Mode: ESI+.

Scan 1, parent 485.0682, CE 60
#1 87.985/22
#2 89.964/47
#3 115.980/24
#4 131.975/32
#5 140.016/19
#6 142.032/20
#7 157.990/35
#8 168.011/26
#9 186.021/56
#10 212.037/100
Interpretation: No formula scored well. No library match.

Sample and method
Source given for the study: Homo sapiens
Study: Recurrent unidentified spectra of human urine (consensus spectra)
